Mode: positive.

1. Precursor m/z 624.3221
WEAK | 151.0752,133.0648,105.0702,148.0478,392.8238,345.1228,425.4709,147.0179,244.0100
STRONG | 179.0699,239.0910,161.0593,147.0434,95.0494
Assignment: Best ion formula, uncertain: C28H50NO14+. Another ion of the same compound would help confirm this. Retention time: 6.4 min.
Fragment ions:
- 244.0100 C8H6NO8+
- 239.0910 C12H15O5+
- 151.0752 C9H11O2+
- 147.0434 C9H7O2+
- 133.0648 C9H9O+
- 105.0702 C8H9+
- 95.0494 C6H7O+

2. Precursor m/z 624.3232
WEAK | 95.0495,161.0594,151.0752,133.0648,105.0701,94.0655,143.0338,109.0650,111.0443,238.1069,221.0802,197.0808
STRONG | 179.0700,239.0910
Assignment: Best ion formula, uncertain: C28H50NO14+. Another ion of the same compound would help confirm this. Retention time: 6.4 min.
Fragment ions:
- 239.0910 C12H15O5+
- 151.0752 C9H11O2+
- 133.0648 C9H9O+
- 95.0495 C6H7O+

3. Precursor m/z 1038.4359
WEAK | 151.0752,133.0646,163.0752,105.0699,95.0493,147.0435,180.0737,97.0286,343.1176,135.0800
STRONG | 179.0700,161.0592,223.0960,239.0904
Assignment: Small ions: 105.0699 C8H9+, 95.0493 C6H7O+. No confident formula. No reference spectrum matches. Retention time: 6.4 min.

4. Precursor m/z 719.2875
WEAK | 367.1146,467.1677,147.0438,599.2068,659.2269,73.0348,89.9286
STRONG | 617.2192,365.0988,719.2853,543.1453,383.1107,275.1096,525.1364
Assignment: Ion C34H48NaO15+, likely [M+Na]+ of C34H48O15; structure open. Retention time: 6.5 min.
Fragment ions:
- 719.2853 precursor
- 617.2192 C29H38NaO13+
- 467.1677 C24H28NaO8+
- 383.1107 C19H20NaO7+
- 367.1146 C19H20NaO6+
- 365.0988 C19H18NaO6+
- 275.1096 C10H20NaO7+
- 147.0438 C9H7O2+

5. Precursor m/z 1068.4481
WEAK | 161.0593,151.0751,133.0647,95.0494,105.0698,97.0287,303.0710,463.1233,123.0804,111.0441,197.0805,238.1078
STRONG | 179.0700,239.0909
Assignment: Small ions: 105.0698 C8H9+, 95.0494 C6H7O+. No confident formula. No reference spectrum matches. Retention time: 6.4 min.

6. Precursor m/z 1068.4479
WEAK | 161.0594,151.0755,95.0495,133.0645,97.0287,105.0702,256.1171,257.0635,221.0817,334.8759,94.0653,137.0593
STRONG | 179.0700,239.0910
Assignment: Small ions: 97.0287 C5H5O2+, 95.0495 C6H7O+. No confident formula. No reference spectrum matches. Retention time: 6.4 min.

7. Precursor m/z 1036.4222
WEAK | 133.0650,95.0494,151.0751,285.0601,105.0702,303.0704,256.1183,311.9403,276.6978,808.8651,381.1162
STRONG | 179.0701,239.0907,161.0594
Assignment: Small ions: 105.0702 C8H9+, 95.0494 C6H7O+. No confident formula. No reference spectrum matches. Retention time: 6.4 min.

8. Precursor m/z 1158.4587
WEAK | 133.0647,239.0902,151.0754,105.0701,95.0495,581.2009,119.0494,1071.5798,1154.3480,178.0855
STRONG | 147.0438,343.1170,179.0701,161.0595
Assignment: Small ions: 105.0701 C8H9+, 95.0495 C6H7O+. No confident formula. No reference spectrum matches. Retention time: 6.3 min.

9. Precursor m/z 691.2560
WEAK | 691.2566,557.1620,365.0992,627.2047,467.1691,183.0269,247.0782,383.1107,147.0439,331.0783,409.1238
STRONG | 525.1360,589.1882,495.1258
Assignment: Ion C32H44NaO15+, likely [M+Na]+ of C32H44O15; structure open. Much of the strong signal is not assigned to this ion. Retention time: 6.3 min.

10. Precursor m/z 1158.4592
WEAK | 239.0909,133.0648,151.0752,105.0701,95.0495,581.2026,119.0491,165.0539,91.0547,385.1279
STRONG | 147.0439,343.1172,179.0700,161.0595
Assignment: Small ions: 105.0701 C8H9+, 95.0495 C6H7O+. No confident formula. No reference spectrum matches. Retention time: 6.4 min.

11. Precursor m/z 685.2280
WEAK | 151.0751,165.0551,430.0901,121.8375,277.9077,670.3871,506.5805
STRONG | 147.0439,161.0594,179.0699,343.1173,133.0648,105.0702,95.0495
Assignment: Best ion formula, uncertain: C38H37O12+. Retention time: 6.4 min.
Fragment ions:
- 343.1173 C19H19O6+
- 165.0551 C9H9O3+
- 151.0751 C9H11O2+
- 147.0439 C9H7O2+
- 133.0648 C9H9O+
- 105.0702 C8H9+
- 95.0495 C6H7O+

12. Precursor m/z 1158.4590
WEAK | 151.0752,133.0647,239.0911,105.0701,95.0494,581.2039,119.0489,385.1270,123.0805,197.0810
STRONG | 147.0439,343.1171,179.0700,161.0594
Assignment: Small ions: 105.0701 C8H9+, 95.0494 C6H7O+. No confident formula. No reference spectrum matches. Retention time: 6.4 min.

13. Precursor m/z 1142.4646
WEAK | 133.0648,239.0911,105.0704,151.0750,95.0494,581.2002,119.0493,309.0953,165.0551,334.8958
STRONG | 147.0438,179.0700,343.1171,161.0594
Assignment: Small ions: 105.0704 C8H9+, 95.0494 C6H7O+. No confident formula. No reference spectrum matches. Retention time: 6.4 min.

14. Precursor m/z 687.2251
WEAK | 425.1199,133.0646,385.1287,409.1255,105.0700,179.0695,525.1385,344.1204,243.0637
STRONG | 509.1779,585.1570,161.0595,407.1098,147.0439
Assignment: Best ion formula, uncertain: C32H40NaO15+. Retention time: 6.4 min.
Fragment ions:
- 585.1570 C27H30NaO13+
- 525.1385 C25H26NaO11+
- 509.1779 C26H30NaO9+
- 425.1199 C21H22NaO8+
- 409.1255 C21H22NaO7+
- 407.1098 C21H20NaO7+
- 385.1287 C21H21O7+
- 243.0637 C12H12NaO4+
- 147.0439 C9H7O2+
- 133.0646 C9H9O+
- 105.0700 C8H9+

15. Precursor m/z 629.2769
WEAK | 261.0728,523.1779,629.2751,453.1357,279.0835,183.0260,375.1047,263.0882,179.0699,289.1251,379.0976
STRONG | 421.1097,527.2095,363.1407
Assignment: Ion C28H46NaO14+, likely [M+Na]+ of C28H46O14; structure open. Much of the strong signal is not assigned to this ion. Retention time: 6.5 min.

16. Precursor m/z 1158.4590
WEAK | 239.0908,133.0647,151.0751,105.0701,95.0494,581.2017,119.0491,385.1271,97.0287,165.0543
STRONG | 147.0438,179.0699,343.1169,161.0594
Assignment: Small ions: 105.0701 C8H9+, 95.0494 C6H7O+. No confident formula. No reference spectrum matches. Retention time: 6.5 min.

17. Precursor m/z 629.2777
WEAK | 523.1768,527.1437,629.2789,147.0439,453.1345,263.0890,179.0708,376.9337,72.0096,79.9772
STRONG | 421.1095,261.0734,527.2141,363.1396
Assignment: Ion C28H46NaO14+, likely [M+Na]+ of C28H46O14; structure open. Much of the strong signal is not assigned to this ion. Retention time: 6.4 min.

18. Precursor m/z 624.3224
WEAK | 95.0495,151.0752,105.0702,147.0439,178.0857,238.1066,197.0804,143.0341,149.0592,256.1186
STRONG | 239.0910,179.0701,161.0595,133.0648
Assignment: Best ion formula, uncertain: C28H50NO14+. Another ion of the same compound would help confirm this. Retention time: 6.4 min.
Fragment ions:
- 239.0910 C12H15O5+
- 151.0752 C9H11O2+
- 147.0439 C9H7O2+
- 133.0648 C9H9O+
- 105.0702 C8H9+
- 95.0495 C6H7O+

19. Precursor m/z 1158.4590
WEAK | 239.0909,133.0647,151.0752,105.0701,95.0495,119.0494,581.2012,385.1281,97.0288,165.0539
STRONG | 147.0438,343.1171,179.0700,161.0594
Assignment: Small ions: 105.0701 C8H9+, 95.0495 C6H7O+. No confident formula. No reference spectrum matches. Retention time: 6.4 min.

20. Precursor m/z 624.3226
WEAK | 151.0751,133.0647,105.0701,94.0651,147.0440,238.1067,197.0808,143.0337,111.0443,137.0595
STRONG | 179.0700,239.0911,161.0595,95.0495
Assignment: Best ion formula, uncertain: C28H50NO14+. Another ion of the same compound would help confirm this. Retention time: 6.4 min.
Fragment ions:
- 239.0911 C12H15O5+
- 151.0751 C9H11O2+
- 133.0647 C9H9O+
- 105.0701 C8H9+
- 95.0495 C6H7O+

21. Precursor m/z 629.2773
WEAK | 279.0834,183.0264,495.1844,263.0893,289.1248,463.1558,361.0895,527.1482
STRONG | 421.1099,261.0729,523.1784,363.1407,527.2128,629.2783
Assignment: Ion C28H46NaO14+, likely [M+Na]+ of C28H46O14; structure open. Retention time: 6.4 min.
Fragment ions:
- 629.2783 precursor
- 527.2128 C25H35O12+
- 495.1844 C22H32NaO11+
- 363.1407 C17H24NaO7+
- 279.0834 C12H16NaO6+
- 263.0893 C12H16NaO5+
- 261.0729 C12H14NaO5+
- 183.0264 C6H8NaO5+

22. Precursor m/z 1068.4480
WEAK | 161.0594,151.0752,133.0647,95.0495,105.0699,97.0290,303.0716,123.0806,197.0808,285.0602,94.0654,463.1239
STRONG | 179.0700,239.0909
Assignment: Small ions: 105.0699 C8H9+, 95.0495 C6H7O+. No confident formula. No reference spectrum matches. Retention time: 6.3 min.

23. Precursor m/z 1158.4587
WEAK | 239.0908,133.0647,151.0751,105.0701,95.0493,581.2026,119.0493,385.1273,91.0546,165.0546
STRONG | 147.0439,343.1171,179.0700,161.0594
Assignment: Small ions: 105.0701 C8H9+, 95.0493 C6H7O+. No confident formula. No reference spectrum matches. Retention time: 6.4 min.

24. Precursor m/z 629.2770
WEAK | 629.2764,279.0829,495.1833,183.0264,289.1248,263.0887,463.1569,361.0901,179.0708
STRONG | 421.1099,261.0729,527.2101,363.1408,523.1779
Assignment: Ion C28H46NaO14+, likely [M+Na]+ of C28H46O14; structure open. Retention time: 6.4 min.

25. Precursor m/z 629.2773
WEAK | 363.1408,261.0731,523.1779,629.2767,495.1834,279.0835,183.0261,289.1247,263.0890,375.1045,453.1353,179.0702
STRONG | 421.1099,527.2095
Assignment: Ion C28H46NaO14+, likely [M+Na]+ of C28H46O14; structure open. Much of the strong signal is not assigned to this ion. Retention time: 6.4 min.

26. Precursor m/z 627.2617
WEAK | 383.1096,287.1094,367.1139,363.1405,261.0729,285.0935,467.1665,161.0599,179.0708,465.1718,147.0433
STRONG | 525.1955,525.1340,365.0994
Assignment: Ion C28H44NaO14+, likely [M+Na]+ of C28H44O14; structure open. Retention time: 6.4 min.

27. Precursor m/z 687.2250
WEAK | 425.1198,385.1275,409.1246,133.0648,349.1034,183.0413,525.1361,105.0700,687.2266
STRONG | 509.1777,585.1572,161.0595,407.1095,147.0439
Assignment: Best ion formula, uncertain: C32H40NaO15+. Retention time: 6.3 min.
Fragment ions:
- 687.2266 precursor
- 585.1572 C27H30NaO13+
- 525.1361 C25H26NaO11+
- 509.1777 C26H30NaO9+
- 425.1198 C21H22NaO8+
- 407.1095 C21H20NaO7+
- 183.0413 C10H8NaO2+
- 147.0439 C9H7O2+
- 133.0648 C9H9O+
- 105.0700 C8H9+

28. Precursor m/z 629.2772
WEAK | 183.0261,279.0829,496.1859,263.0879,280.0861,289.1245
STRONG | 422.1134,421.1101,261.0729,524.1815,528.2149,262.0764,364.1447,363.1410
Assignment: Best ion formula, uncertain: C28H46NaO14+. A better scan would help confirm this. Retention time: 6.4 min.

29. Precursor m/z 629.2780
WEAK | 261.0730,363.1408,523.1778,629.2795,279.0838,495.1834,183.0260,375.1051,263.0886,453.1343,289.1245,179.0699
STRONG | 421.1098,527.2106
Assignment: Ion C28H46NaO14+, likely [M+Na]+ of C28H46O14; structure open. Much of the strong signal is not assigned to this ion. Retention time: 6.4 min.

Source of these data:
Sample origin: Viburnum dentatum
Mass spectrometer: Orbitrap Fusion
Study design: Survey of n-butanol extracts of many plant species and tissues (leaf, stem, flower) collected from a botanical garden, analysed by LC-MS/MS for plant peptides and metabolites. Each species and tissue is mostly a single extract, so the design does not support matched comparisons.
Setting: botanical garden, adult live plants
Material: leaf
Dataset: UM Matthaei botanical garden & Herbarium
